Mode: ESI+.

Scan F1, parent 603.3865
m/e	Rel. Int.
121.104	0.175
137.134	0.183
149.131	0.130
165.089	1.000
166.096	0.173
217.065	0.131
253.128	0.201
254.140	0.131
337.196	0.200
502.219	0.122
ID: Fragments with one fitting formula: 166.096 C8H12N3O+, 149.131 C11H17+. Formula: undetermined. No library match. Retention 446 s.

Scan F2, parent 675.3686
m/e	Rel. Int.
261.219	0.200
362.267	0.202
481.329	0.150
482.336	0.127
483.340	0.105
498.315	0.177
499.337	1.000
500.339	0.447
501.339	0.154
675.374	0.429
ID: Tentative composition C35H56NaO11+. Retention 494 s.
Annotated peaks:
675.374: C35H56NaO11+ precursor
499.337: C29H48NaO5+
483.340: C29H48NaO4+
261.219: C16H30NaO+

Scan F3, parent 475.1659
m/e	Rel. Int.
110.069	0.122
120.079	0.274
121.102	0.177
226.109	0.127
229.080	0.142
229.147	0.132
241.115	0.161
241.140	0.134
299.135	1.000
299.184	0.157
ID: Fragments with one fitting formula: 121.102 C9H13+. Formula: undetermined. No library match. Retention 305 s.

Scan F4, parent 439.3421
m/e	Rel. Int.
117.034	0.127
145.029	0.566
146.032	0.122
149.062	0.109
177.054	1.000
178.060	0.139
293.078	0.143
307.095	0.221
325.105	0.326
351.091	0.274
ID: Formula: undetermined. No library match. Retention 382 s.

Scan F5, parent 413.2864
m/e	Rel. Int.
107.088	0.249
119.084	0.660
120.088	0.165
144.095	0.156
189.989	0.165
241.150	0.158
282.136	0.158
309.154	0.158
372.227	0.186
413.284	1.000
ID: Formula: undetermined. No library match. Retention 486 s.

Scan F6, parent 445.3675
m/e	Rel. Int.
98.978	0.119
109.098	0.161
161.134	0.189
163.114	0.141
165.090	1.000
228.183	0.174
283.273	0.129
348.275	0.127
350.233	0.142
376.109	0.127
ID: Tentative composition C29H49O3+. Some main peaks are unassigned, so the spectrum may be mixed. Retention 451 s.

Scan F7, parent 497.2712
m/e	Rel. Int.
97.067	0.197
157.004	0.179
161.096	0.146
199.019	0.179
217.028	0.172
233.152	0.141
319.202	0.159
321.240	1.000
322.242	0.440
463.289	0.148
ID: Losses from the precursor: C6H8O6 to 321.240. Formula: undetermined. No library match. Retention 463 s.

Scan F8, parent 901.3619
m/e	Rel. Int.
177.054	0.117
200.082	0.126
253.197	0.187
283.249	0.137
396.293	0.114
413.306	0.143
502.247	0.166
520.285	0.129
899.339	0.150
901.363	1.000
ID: Tentative composition C48H54N4NaO12+. This ion alone may not settle the call. Retention 352 s.
Annotated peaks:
901.363: C48H54N4NaO12+ precursor
283.249: C15H31N4O+
177.054: C10H9O3+

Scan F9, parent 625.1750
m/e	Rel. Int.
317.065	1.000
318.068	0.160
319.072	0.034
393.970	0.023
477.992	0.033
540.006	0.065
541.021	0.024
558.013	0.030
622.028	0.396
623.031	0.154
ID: Composition C28H33O16+; not identified further. Class: Flavonoids. A better scan would help confirm this. Retention 265 s.
Annotated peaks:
317.065: C16H13O7+

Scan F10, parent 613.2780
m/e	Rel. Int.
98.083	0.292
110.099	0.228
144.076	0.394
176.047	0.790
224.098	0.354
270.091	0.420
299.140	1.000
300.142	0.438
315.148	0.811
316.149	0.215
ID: Formula: undetermined. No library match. Retention 326 s.

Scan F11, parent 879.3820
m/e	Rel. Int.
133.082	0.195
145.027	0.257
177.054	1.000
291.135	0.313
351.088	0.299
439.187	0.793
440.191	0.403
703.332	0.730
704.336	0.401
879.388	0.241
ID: Tentative composition C48H55N4O12+. Retention 389 s.
Annotated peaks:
879.388: C48H55N4O12+ precursor
440.191: C21H30NO9+
291.135: C18H17N3O+•
177.054: C10H9O3+

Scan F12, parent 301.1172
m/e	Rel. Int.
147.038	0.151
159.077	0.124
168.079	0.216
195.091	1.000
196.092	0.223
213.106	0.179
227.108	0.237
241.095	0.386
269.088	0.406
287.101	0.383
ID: Tentative composition C16H17N2O4+. Retention 307 s.

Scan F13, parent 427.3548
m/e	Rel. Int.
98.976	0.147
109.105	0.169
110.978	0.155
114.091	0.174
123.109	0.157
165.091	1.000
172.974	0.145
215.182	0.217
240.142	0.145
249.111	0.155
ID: Tentative composition C29H47O2+. A better scan would help confirm this. Some main peaks are unassigned, so the spectrum may be mixed. Retention 443 s.

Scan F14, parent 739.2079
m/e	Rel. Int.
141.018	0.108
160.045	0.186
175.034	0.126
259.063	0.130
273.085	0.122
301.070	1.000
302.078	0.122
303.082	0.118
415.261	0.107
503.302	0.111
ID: Fragments with one fitting formula: 141.018 C6H5O4+. Formula: undetermined. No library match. Retention 299 s.

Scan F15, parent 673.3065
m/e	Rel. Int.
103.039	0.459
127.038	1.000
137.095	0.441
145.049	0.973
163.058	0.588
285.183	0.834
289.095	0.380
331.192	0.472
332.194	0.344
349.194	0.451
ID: Tentative composition C32H49O15+. Retention 275 s.
Annotated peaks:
349.194: C27H25+
285.183: C19H25O2+
145.049: C6H9O4+
137.095: C9H13O+
127.038: C6H7O3+
103.039: C4H7O3+
Structure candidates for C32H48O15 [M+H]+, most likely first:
0.21 CC(CO)c1cc2c(c(O)c1OC1OC(CO)C(O)C(O)C1O)C1(C)CCCC(C)(C(=O)OC3OC(CO)C(O)C(O)C3O)C1CC2
0.79 none of these

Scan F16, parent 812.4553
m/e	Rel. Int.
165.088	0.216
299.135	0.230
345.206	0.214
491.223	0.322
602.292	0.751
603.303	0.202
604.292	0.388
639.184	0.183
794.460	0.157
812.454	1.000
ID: Tentative composition C43H67NNaO12+. Retention 470 s.
Annotated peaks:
812.454: C43H67NNaO12+ precursor
603.303: C32H45NO10+•
345.206: C21H29O4+
299.135: C14H21NO6+•
165.088: C8H14NaO2+
Structure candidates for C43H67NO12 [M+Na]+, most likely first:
0.19 C=CCC1C=C(C)CC(C)CC(OC)C(O)C2CC(C)C(O)(O2)C(=O)C(=O)N2CCCCC2C(=O)OC(C(C)=CC2CCC(O)C(OC)C2)C(C)C(O)CC1=O
0.05 C=CCC1C=C(C)CC(C)CC(OC)C2OC(O)(CCC2CO)C(=O)C(=O)N2CCCCC2C(=O)OC(C(C)=CC2CCC(O)C(CO)C2)C(C)C(O)CC1=O
0.04 C=CCC1C=C(C)CC(C)CC(O)C2OC(O)(C(=O)C(=O)N3CCCCC3C(=O)OC(C(C)=CC3CCC(O)C(OC)C3)C(C)C(O)CC1=O)C(C)CC2OC
0.72 none of these

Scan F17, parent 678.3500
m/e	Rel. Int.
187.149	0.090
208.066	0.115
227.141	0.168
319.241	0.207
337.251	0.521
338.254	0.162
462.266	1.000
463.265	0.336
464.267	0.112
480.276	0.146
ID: [M+H]+ of C32H55NO12S; a weak lead is CC(CCC(=O)NCCS(=O)(=O)O)C1CCC2C3C(O)CC4CC(OC5OC(CO)C(O)C(O)C5O)CCC4(C)C3CC(O)C12C or something close to it. Class: Steroids and steroid derivatives. Retention 334 s.
Annotated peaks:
462.266: C22H40NO9+
337.251: C24H33O+
319.241: C24H31+
227.141: C16H19O+
Structure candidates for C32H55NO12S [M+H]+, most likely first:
0.43 CC(CCC(=O)NCCS(=O)(=O)O)C1CCC2C3C(O)CC4CC(OC5OC(CO)C(O)C(O)C5O)CCC4(C)C3CC(O)C12C
0.57 none of these

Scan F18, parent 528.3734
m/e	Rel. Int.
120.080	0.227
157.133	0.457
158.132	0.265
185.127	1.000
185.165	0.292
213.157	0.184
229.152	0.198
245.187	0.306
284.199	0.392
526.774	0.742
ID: C26H50N5O6+; most likely C26H49N5O6 as [M+H]+. No structure assigned. A better scan would help confirm this. Retention 302 s.
Annotated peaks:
284.199: C19H26NO+
245.187: C15H23N3+•
185.165: C10H21N2O+
185.127: C9H17N2O2+
157.133: C8H17N2O+
120.080: C8H10N+

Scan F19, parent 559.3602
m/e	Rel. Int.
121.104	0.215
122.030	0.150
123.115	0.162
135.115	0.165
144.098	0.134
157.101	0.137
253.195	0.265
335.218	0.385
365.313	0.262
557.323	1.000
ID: Fragments with one fitting formula: 157.101 C12H13+. Formula: undetermined. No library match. Retention 454 s.

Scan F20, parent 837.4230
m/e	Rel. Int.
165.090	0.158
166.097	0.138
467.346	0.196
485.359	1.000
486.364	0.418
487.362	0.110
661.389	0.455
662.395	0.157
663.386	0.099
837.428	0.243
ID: Tentative composition C41H66NaO16+. Retention 445 s.
Annotated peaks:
837.428: C41H66NaO16+ precursor
661.389: C35H58NaO10+
467.346: C29H48NaO3+
165.090: C10H13O2+

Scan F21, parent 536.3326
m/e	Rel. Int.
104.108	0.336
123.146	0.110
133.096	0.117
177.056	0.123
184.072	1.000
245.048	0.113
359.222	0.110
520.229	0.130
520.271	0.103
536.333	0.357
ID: C26H51NO8P+; most likely C26H50NO8P as [M+H]+. No structure assigned. A better scan would help confirm this. Retention 419 s.
Annotated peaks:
536.333: C26H51NO8P+ precursor
184.072: C5H15NO4P+
177.056: C13H7N+•

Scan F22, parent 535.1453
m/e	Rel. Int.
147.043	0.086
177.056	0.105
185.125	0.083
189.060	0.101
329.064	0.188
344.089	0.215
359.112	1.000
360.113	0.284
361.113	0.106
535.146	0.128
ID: C25H27O13+; most likely C25H26O13 as [M+H]+. No structure assigned. Retention 297 s.
Annotated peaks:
535.146: C25H27O13+ precursor
359.112: C19H19O7+
344.089: C18H16O7+•
329.064: C17H13O7+
147.043: C9H7O2+

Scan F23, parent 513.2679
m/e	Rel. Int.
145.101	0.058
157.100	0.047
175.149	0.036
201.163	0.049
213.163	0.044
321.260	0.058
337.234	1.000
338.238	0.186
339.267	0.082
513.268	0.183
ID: Losses from the precursor: C6H8O6 to 337.234. Fragments with one fitting formula: 145.101 C11H13+. Formula: undetermined. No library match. Retention 404 s.

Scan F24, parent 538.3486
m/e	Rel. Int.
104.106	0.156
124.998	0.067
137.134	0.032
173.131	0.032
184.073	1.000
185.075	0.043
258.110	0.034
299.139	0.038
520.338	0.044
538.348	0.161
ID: C26H53NO8P+; most likely C26H52NO8P as [M+H]+. No structure assigned. Class: Glycerophospholipids. A better scan would help confirm this. Retention 439 s.
Annotated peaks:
538.348: C26H53NO8P+ precursor
520.338: C26H51NO7P+ (loss of H2O)
184.073: C5H15NO4P+
104.106: C5H14NO+

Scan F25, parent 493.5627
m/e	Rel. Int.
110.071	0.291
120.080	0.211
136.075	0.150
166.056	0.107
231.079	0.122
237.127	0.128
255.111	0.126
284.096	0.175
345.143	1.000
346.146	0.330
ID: Fragments with one fitting formula: 120.080 C8H10N+, 110.071 C5H8N3+. Formula: undetermined. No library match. Retention 266 s.

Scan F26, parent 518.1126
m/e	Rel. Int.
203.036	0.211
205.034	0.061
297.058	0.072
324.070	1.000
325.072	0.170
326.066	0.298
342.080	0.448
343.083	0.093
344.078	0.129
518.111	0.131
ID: [M+H]+ of C24H21ClFN3O7; a weak lead is 1-hydroxymidazolam beta-glucuronide, O=C(O)C1OC(OCc2ncc3n2-c2ccc(Cl)cc2C(c2ccccc2F)=NC3)C(O)C(O)C1O or something close to it. Class: Benzodiazepines. Retention 269 s.
Annotated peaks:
518.111: C24H22ClFN3O7+ precursor
342.080: C18H14ClFN3O+
324.070: C18H12ClFN3+
297.058: C17H11ClFN2+
205.034: C7H9O7+
203.036: C11H8ClN2+
Structure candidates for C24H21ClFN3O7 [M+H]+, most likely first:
0.67 1-hydroxymidazolam beta-glucuronide, O=C(O)C1OC(OCc2ncc3n2-c2ccc(Cl)cc2C(c2ccccc2F)=NC3)C(O)C(O)C1O
0.05 4-hydroxymidazolam beta-glucuronide, Cc1ncc2n1-c1ccc(Cl)cc1C(c1ccccc1F)=NC2OC1OC(C(=O)O)C(O)C(O)C1O
0.28 none of these

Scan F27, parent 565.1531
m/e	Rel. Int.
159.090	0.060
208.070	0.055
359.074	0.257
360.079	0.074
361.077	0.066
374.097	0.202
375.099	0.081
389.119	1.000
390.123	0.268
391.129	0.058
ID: Losses from the precursor: C6H8O6 to 389.119. Fragments with one fitting formula: 159.090 C10H11N2+. Formula: undetermined. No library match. Retention 303 s.

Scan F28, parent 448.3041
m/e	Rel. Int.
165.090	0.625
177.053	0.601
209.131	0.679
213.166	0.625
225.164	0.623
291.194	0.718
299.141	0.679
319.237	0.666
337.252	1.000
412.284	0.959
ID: [M+H-H2O]+ of C26H43NO6; a weak lead is glycocholic acid, CC(CCC(=O)NCC(=O)O)C1CCC2C3C(O)CC4CC(O)CCC4(C)C3CC(O)C12C or something close to it. Retention 349 s.

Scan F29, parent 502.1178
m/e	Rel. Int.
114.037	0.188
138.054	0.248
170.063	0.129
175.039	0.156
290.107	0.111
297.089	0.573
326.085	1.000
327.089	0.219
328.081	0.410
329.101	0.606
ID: Losses from the precursor: C6H8O6 to 326.085. Formula: undetermined. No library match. Retention 280 s.

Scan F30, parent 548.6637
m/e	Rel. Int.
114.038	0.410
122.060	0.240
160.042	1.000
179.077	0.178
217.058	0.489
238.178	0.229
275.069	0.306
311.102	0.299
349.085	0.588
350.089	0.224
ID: Fragments with one fitting formula: 122.060 C7H8NO+. Formula: undetermined. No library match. Retention 313 s.

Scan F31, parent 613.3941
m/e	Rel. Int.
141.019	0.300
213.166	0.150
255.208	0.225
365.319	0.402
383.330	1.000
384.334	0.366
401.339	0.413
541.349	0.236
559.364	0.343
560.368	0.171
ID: C33H57O10+; most likely C33H56O10 as [M+H]+. No structure assigned. Class: Steroids and steroid derivatives. A better scan would help confirm this. Retention 457 s.
Annotated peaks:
541.349: C33H49O6+ (loss of H8O4)
401.339: C27H45O2+
383.330: C27H43O+
141.019: C6H5O4+
Structure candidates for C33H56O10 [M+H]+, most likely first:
0.41 cholestane-3,7,12,25-tetrol-3-glucuronide, CC(CCCC(C)(C)O)C1CCC2C3C(O)CC4CC(OC5OC(C(=O)O)C(O)C(O)C5O)CCC4(C)C3CC(O)C12C
0.05 CC(C)CC(CC(C)C1CCC2C3C(O)CC4CC(O)CCC4(C)C3CC(O)C12C)OC1OC(C(=O)O)C(O)C(O)C1O
0.54 none of these

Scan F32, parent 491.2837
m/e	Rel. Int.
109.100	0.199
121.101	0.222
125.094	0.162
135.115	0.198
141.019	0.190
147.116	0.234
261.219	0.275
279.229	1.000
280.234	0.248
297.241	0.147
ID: C24H43O10+; most likely C24H42O10 as [M+H]+. No structure assigned. Class: Fatty Acyls. Retention 416 s.
Annotated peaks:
297.241: C18H33O3+
279.229: C18H31O2+
147.116: C11H15+
121.101: C9H13+
Structure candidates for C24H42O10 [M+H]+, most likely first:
0.15 9-Hydroxy-10-O-glucuronoside-12Z-octadecenoate, CCCCCC=CCC(OC1OC(C(=O)O)C(O)C(O)C1O)C(O)CCCCCCCC(=O)O
0.12 12-O-Glucuronoside-13-hydroxyoctadec-9Z-enoate, CCCCCC(OC1OC(C(=O)O)C(O)C(O)C1O)C(O)CC=CCCCCCCCC(=O)O
0.10 12-Hydroxy-13-O-glucuronoside-octadec-9Z-enoate, CCCCCC(O)C(CC=CCCCCCCCC(=O)O)OC1OC(C(=O)O)C(O)C(O)C1O
0.06 10-Hydroxy-octadec-12Z-enoate-9-glucuronide, CCCCCC=CCC(O)C(CCCCCCCC(=O)O)OC1OC(C(=O)O)C(O)C(O)C1O
0.57 none of these

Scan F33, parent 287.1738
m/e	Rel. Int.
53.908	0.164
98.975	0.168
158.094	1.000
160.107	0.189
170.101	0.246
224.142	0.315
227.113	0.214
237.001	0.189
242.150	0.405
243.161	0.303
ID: Composition C17H23N2O2+; not identified further. A better scan would help confirm this. Some main peaks are unassigned, so the spectrum may be mixed. Retention 331 s.

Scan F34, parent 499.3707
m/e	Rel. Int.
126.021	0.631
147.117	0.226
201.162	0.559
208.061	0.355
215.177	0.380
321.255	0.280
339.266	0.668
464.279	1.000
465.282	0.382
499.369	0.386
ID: Fragments with one fitting formula: 147.117 C11H15+. Formula: undetermined. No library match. Retention 399 s.

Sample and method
Organisms in the study include: Homo sapiens, Rattus norvegicus
Acquired on: maXis
Preparation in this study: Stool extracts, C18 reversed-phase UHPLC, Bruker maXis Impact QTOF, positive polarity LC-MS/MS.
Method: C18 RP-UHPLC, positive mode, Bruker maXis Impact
Material: stool
Title: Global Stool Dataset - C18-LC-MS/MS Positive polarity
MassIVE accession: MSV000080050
